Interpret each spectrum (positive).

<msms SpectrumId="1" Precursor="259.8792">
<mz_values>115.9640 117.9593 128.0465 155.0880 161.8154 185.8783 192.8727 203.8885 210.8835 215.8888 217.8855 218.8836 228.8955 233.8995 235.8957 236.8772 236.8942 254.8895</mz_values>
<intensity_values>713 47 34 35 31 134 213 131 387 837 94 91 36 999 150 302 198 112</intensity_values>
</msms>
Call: Likely inorganic or metal-containing ion. It comes off at 1.1 min.

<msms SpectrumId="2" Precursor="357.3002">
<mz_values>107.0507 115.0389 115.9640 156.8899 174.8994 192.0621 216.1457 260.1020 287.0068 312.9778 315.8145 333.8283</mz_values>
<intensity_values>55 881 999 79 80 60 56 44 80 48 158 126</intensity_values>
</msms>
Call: Tentative composition C21H41O4+. This scan alone may not settle the call. Much of the strong signal is not assigned to this ion. It comes off at 1.2 min.

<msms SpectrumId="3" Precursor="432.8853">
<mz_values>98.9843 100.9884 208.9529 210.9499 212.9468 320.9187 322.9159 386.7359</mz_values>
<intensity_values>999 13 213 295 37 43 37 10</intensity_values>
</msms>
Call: Likely inorganic or metal-containing ion. It comes off at 1.3 min.

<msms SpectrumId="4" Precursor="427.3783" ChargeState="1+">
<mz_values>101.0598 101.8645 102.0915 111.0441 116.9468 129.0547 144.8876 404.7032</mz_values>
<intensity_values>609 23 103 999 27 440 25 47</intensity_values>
<ion>"C5H9O2+" "" "" "C6H7O2+" "" "C6H9O3+" "" ""</ion>
</msms>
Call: C26H51O4+; most likely C26H50O4 as [M+H]+. No structure assigned. Likely class: Fatty Acyls. It comes off at 1.2 min.
Chance of each structure for C26H50O4 [M+H]+: bis(8-methylnonyl) hexanedioate, CC(C)CCCCCCCOC(=O)CCCCC(=O)OCCCCCCCC(C)C (21%); didecyl hexanedioate, CCCCCCCCCCOC(=O)CCCCC(=O)OCCCCCCCCCC (8%); bis(5-methyl-2-propan-2-ylhexyl) hexanedioate, CC(C)CCC(COC(=O)CCCCC(=O)OCC(CCC(C)C)C(C)C)C(C)C (3%); other (68%)

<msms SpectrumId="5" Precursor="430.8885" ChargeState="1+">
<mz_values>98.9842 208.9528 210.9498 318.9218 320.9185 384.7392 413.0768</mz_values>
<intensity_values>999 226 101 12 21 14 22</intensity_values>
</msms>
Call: Likely inorganic or metal-containing ion. It comes off at 1.2 min.

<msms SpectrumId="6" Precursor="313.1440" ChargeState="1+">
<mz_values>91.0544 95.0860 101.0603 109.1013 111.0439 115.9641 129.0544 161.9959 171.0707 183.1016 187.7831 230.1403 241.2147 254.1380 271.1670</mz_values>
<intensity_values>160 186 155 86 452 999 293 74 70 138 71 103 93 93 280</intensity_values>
<ion>"C7H7+" "C7H11+" "C5H9O2+" "C8H13+" "C6H7O2+" "" "C6H9O3+ loss of C13H12O" "" "" "C10H15O3+ loss of C9H6O" "" "" "" "" ""</ion>
</msms>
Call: Tentative composition C19H21O4+. This scan alone may not settle the call. It comes off at 0.9 min.

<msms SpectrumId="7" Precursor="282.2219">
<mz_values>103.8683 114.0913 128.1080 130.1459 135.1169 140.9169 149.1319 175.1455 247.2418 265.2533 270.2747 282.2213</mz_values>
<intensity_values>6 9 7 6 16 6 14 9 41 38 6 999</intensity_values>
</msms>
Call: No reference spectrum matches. No formula scored well. By mass alone: 149.1319 C11H17+, 135.1169 C10H15+. It comes off at 1.0 min.

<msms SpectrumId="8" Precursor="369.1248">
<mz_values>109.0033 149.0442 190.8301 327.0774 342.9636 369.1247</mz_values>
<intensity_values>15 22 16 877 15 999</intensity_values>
<ion>"" "" "" "C18H16O4P+ loss of C3H6" "" "precursor"</ion>
</msms>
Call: [M+H]+ of C21H21O4P; best candidate, uncertain: 2-Isopropylphenyl diphenyl phosphate, CC(C)c1ccccc1OP(=O)(Oc1ccccc1)Oc1ccccc1. It comes off at 1.1 min.
Chance of each structure for C21H21O4P [M+H]+: 2-Isopropylphenyl diphenyl phosphate, CC(C)c1ccccc1OP(=O)(Oc1ccccc1)Oc1ccccc1 (67%); diphenyl (4-propan-2-ylphenyl) phosphate, CC(C)c1ccc(OP(=O)(Oc2ccccc2)Oc2ccccc2)cc1 (9%); other (24%)

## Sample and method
Source: Homo sapiens
Acquired on: LTQ Orbitrap Velos
Sample metadata: material: cultured lung cells, lipid extract; time: 12 h; method: lipidomics LC-MS/MS, positive mode, C18 column, LTQ Orbitrap Velos; treatment: pandemic H1N1 influenza virus (Cal04); strain: Calu-3; extract: MPLEx chloroform/methanol, organic phase (lipids)
Title: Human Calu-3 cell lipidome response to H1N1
Keywords: omics, lipidomics, H7N9
